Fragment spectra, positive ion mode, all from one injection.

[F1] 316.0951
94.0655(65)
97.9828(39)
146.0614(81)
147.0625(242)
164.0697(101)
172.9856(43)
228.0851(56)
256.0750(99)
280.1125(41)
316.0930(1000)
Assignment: The ion is C18H15NNaO3+. Another ion of the same compound would help confirm this. It comes off at 38.0 min.

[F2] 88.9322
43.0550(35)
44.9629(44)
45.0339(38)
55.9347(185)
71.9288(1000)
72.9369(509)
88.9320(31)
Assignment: Likely inorganic or metal-containing ion. Estimated probability 0.80. It comes off at 40.8 min.

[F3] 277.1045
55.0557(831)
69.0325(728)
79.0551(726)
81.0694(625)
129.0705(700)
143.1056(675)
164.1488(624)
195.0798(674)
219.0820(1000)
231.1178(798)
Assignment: Ion formula probably C10H17N2O7+. This spectrum alone may not be enough to confirm it. Much of the strong signal is not assigned to this ion. It comes off at 37.0 min.

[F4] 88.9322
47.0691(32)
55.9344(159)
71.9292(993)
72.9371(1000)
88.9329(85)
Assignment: Likely inorganic or metal-containing ion. Estimated probability 0.80. It comes off at 40.1 min.

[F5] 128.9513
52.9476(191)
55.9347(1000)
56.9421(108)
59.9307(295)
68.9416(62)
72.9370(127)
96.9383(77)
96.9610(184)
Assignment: Likely inorganic or metal-containing ion. Estimated probability 0.80. It comes off at 38.6 min.

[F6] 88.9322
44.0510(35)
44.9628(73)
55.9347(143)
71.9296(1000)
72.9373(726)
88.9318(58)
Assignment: Likely inorganic or metal-containing ion. Estimated probability 0.80. It comes off at 38.1 min.

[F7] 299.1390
81.0699(99) <C6H9+>
133.1004(145) <C10H13+>
161.1307(132)
225.1018(102) <C14H13N2O+ (loss of C3H6O2)>
239.1176(123) <C15H15N2O+ (loss of C2H4O2)>
240.1236(115)
271.1429(414) <C16H19N2O2+ (loss of CO)>
281.2253(177)
284.1127(125)
299.1380(1000) <precursor>
Assignment: Ion formula probably C17H19N2O3+. A better scan would help confirm this. Estimated probability 0.78. It comes off at 36.8 min.

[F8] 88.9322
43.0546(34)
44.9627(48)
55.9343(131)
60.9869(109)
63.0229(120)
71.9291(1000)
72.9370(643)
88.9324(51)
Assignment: Likely inorganic or metal-containing ion. Estimated probability 0.80. It comes off at 37.5 min.

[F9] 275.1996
43.0179(197) <C2H3O+>
81.0693(203) <C6H9+>
97.0643(188) <C6H9O+>
103.0535(1000) <C8H7+>
107.0855(378) <C8H11+>
135.0780(312)
157.1012(231) <C12H13+>
159.1171(246) <C12H15+>
173.1310(390)
234.0920(237)
Assignment: Ion formula probably C18H27O2+. Estimated probability 0.84. It comes off at 38.2 min.
Structure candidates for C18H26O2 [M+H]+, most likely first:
- 0.28 Nandrolone, CC12CCC3C4CCC(=O)C=C4CCC3C1CCC2O
- 0.03 CC12CCC3C4=CC(=O)CCC4CCC3C1CCC2O
- 0.69 other

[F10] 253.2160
57.0700(198) <C4H9+>
69.0699(153) <C5H9+>
83.0857(176) <C6H11+>
95.0854(133) <C7H11+>
113.0594(208) <C6H9O2+>
127.0749(245) <C7H11O2+>
135.1163(199) <C10H15+>
141.0906(1000) <C8H13O2+>
153.1269(141) <C10H17O+>
209.1883(166)
Assignment: Ion C16H29O2+, likely [M+H]+ of C16H28O2; structure open. Estimated probability 0.78. It comes off at 41.1 min.

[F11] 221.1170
43.0542(419) <C3H7+>
55.0543(305) <C4H7+>
57.0695(595) <C4H9+>
71.0491(307) <C4H7O+>
137.0585(425) <C8H9O2+ (loss of C5H8O)>
161.0949(754) <C11H13O+ (loss of C2H4O2)>
165.0532(737)
175.1112(149) <C12H15O+ (loss of CH2O2)>
179.1051(1000)
221.1159(154) <precursor>
Assignment: The ion is C13H17O3+. Estimated probability 1.00. It comes off at 40.8 min.

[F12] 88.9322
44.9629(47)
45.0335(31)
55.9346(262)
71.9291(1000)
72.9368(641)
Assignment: Likely inorganic or metal-containing ion. Estimated probability 0.80. It comes off at 36.9 min.

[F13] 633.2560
299.1378(226) <C17H19N2O3+>
300.1401(15)
301.1172(25) <C16H17N2O4+>
315.1332(11) <C17H19N2O4+>
317.1111(11) <C16H17N2O5+>
327.1299(13) <C13H19N4O6+>
427.1472(56) <C22H23N2O7+>
429.1639(62) <C22H25N2O7+>
515.2249(10)
633.2538(1000) <precursor>
Assignment: Ion formula probably C33H37N4O9+. Estimated probability 0.66. It comes off at 39.4 min.

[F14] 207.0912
91.0539(42) <C7H7+>
153.0699(62) <C12H9+ (loss of C2H2N2)>
178.0676(54)
179.0710(70)
180.0795(305) <C13H10N+ (loss of HCN)>
190.0631(169)
191.0719(83) <C14H9N+•>
192.0683(123) <C13H8N2+•>
205.0750(98)
207.0907(1000) <precursor>
Assignment: Ion C14H11N2+, likely [M+H]+ of C14H10N2; structure open. Estimated probability 0.88. It comes off at 37.7 min.

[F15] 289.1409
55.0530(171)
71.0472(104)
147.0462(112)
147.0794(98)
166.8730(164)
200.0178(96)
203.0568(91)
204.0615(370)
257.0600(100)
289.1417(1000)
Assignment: No annotation. It comes off at 37.4 min.

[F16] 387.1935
57.0703(53) <C4H9+>
71.0490(40) <C4H7O+>
83.0491(97) <C5H7O+>
101.0598(44) <C5H9O2+>
175.0148(280)
231.0767(118) <C12H11N2O3+>
275.0664(127) <C13H11N2O5+>
331.1298(1000) <C17H19N2O5+ (loss of C4H8)>
332.1331(47)
387.1920(68) <precursor>
Assignment: Ion formula probably C21H27N2O5+. Estimated probability 0.75. It comes off at 40.5 min.

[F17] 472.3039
60.0808(10) <C3H10N+>
99.9863(11)
163.0082(10)
167.0647(13)
202.1608(10)
258.0233(11)
446.0164(11)
454.2924(158) <C26H41NNaO4+ (loss of H2O)>
455.2949(25)
472.3005(1000) <precursor>
Assignment: Ion formula probably C26H43NNaO5+. Estimated probability 0.54. It comes off at 39.9 min.

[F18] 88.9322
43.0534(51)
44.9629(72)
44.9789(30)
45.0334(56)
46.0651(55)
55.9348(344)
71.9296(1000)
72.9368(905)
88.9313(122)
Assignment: Likely inorganic or metal-containing ion. Estimated probability 0.80. It comes off at 41.3 min.

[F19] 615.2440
283.1065(71) <C16H15N2O3+>
299.1378(56) <C17H19N2O3+>
301.1181(501) <C16H17N2O4+>
329.1138(175) <C17H17N2O5+>
524.2047(67) <C32H30NO6+ (loss of CH5N3O2)>
542.2166(54) <C32H32NO7+ (loss of CH3N3O)>
555.2239(66) <C31H31N4O6+ (loss of C2H4O2)>
597.2325(564) <C33H33N4O7+ (loss of H2O)>
598.2349(123)
615.2427(1000) <precursor>
Assignment: Ion C33H35N4O8+, likely [M+H]+ of C33H34N4O8; structure open. Estimated probability 0.89. It comes off at 37.6 min.

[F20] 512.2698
76.0391(1000) <C2H6NO2+>
85.0645(131) <C5H9O+>
133.1011(103) <C10H13+>
301.2144(111) <C20H29O2+>
311.2706(103)
321.2569(218) <C24H33+>
322.2580(61)
339.2662(218) <C24H35O+>
414.2989(124) <C26H40NO3+ (loss of H2O4S)>
419.2237(60) <C24H35O4S+ (loss of C2H7NO3)>
Assignment: Ion C26H42NO7S+, likely [M+H]+ of C26H41NO7S; structure open. Likely class: Steroids and steroid derivatives. Estimated probability 0.70. It comes off at 38.8 min.
Structure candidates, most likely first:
- 0.27 CC(CCC(=O)NCC(=O)O)C1CCC2C3CC=C4CC(OS(=O)(=O)O)CCC4(C)C3CCC12C as [M+H]+
- 0.05 CC(CCC(=O)NCC(=O)O)C1CCC2C3C(O)CC4CC(OS(=O)(=O)O)CCC4(C)C3CCC12C as [M+H-H2O]+
- 0.68 other

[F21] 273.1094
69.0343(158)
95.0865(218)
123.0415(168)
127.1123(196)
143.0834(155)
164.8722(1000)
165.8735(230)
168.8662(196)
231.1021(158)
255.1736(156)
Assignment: Ion formula probably C11H17N2O6+. A better scan would help confirm this. Much of the strong signal is not assigned to this ion. It comes off at 38.7 min.

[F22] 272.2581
55.0546(370) <C4H7+>
56.0498(475) <C3H6N+>
57.0708(228)
81.0696(329) <C6H9+>
83.0851(242) <C6H11+>
93.0691(183) <C7H9+>
95.0854(272) <C7H11+>
224.2353(642)
236.2356(340)
254.2458(1000)
Assignment: Ion C16H34NO2+, likely [M+H]+ of C16H33NO2; structure open. Estimated probability 0.96. It comes off at 40.9 min.

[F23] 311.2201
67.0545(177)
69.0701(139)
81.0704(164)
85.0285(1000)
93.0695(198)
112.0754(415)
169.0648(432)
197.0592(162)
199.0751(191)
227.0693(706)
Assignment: Fragments with one fitting formula: 93.0695 C7H9+, 85.0285 C4H5O2+, 81.0704 C6H9+, 69.0701 C5H9+, 67.0545 C5H7+. It comes off at 41.2 min.

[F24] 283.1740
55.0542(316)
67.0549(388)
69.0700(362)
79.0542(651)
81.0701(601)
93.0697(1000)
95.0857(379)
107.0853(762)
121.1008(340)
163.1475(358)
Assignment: Fragments with one fitting formula: 121.1008 C9H13+, 107.0853 C8H11+, 95.0857 C7H11+, 93.0697 C7H9+, 81.0701 C6H9+, 79.0542 C6H7+, 69.0700 C5H9+, 55.0542 C4H7+. Candidate ion formulas, none certain: C12H27O7+ 0.16. It comes off at 37.1 min.

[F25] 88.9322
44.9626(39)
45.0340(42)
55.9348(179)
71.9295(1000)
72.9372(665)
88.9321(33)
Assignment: Likely inorganic or metal-containing ion. Estimated probability 0.80. It comes off at 39.3 min.

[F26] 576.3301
86.0971(89) <C5H12N+>
104.1072(1000) <C5H14NO+>
184.0722(790) <C5H15NO4P+>
359.1423(153)
406.1979(65) <C18H33NO7P+>
436.2047(80)
476.2401(189) <C22H39NO8P+>
540.3087(124) <C28H47NO7P+ (loss of 2 H2O)>
558.3162(162) <C28H49NO8P+ (loss of H2O)>
576.3254(655) <precursor>
Assignment: Tentatively the lipid LPC 20:4;O2 (C28H50NO9P, [M+H]+). Estimated probability 0.63. It comes off at 40.2 min.

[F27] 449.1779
76.0380(15)
119.0093(22) <C5H4NaO2+>
273.1454(233) <C15H22NaO3+>
274.1474(25)
339.1566(41) <C19H24NaO4+>
351.1553(47)
369.1660(103) <C20H26NaO5+ (loss of CH4O4)>
414.2993(25)
431.1650(133) <C21H28NaO8+ (loss of H2O)>
449.1776(1000) <precursor>
Assignment: Ion C21H30NaO9+, likely [M+Na]+ of C21H30O9; structure open. Estimated probability 0.88. It comes off at 37.8 min.

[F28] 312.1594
69.0700(215) <C5H9+>
84.0806(85) <C5H10N+>
86.0964(100) <C5H12N+>
112.0755(532) <C6H10NO+>
141.0692(201) <C11H9+>
161.0593(82) <C10H9O2+>
169.0642(498) <C12H9O+>
197.0587(235) <C13H9O2+>
199.0743(241) <C13H11O2+>
227.0693(1000) <C14H11O3+ (loss of C5H11N)>
Assignment: [M+H]+ of C19H21NO3; a weak lead is Piperettine, O=C(C=CC=CC=Cc1ccc2c(c1)OCO2)N1CCCCC1 or something close to it. Likely class: Benzodioxoles. Estimated probability 0.53. It comes off at 41.2 min.
Structure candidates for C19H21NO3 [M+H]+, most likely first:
- 0.42 Piperettine, O=C(C=CC=CC=Cc1ccc2c(c1)OCO2)N1CCCCC1
- 0.58 other

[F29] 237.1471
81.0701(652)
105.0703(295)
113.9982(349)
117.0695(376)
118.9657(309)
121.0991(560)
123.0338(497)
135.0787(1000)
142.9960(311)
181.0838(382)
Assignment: Losses from the precursor: C4H8 to 181.0838. Fragments with one fitting formula: 117.0695 C9H9+, 105.0703 C8H9+, 81.0701 C6H9+. It comes off at 39.2 min.

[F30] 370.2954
60.0814(141) <C3H10N+>
85.0288(1000) <C4H5O2+>
191.1791(48) <C14H23+>
209.1891(36)
311.2209(85) <C18H31O4+ (loss of C3H9N)>
370.2948(583) <precursor>
Assignment: Ion C21H40NO4+, likely [M]+ of C21H40NO4; structure open. Likely class: Fatty Acyls. Estimated probability 0.89. It comes off at 41.1 min.

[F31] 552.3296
86.0969(35)
104.1071(966) <C5H14NO+>
184.0727(792) <C5H15NO4P+>
185.0747(33)
412.2078(219) <C17H35NO8P+>
516.3068(96) <C26H47NO7P+ (loss of 2 H2O)>
534.3197(236) <C26H49NO8P+ (loss of H2O)>
552.3275(1000) <precursor>
Assignment: Tentatively the lipid LPC 18:2;O2 (C26H50NO9P, [M+H]+). Estimated probability 0.88. It comes off at 38.2 min.

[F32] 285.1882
55.0548(279) <C4H7+>
67.0545(522) <C5H7+>
69.0700(356) <C5H9+>
81.0700(934) <C6H9+>
83.0859(316) <C6H11+>
95.0857(1000) <C7H11+>
109.1010(704) <C8H13+>
119.0853(232) <C9H11+>
123.1164(173) <C9H15+>
165.1634(267) <C12H21+>
Assignment: Ion formula probably C16H29O2S+. Another ion of the same compound would help confirm this. Estimated probability 0.78. It comes off at 39.9 min.

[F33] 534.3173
86.0964(260) <C5H12N+>
104.1057(57)
146.9815(412) <C2H5NaO4P+>
184.0733(104)
351.2493(562) <C19H36NaO4+>
359.2538(66)
475.2413(1000) <C21H41NaO8P+ (loss of C3H9N)>
476.2447(105)
516.3050(43) <C24H48NNaO7P+ (loss of H2O)>
534.3153(890) <precursor>
Assignment: Tentatively the lipid LPC 16:0;O (C24H50NO8P, [M+Na]+). Estimated probability 0.93. It comes off at 40.9 min.

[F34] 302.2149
67.0545(284) <C5H7+>
69.0702(389) <C5H9+>
81.0700(565) <C6H9+>
83.0857(283) <C6H11+>
95.0857(776) <C7H11+>
109.1012(675) <C8H13+>
123.1166(245) <C9H15+>
133.1008(290) <C10H13+>
165.1632(1000) <C12H21+>
189.1630(578) <C14H21+>
Assignment: Ion formula probably C16H32NO2S+. Estimated probability 0.81. It comes off at 39.8 min.

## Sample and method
Species: Homo sapiens
MS platform: 6545 Q-TOF LC/MS
Study: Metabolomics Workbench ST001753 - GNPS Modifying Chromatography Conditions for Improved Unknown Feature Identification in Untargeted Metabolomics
Tags: GNPS
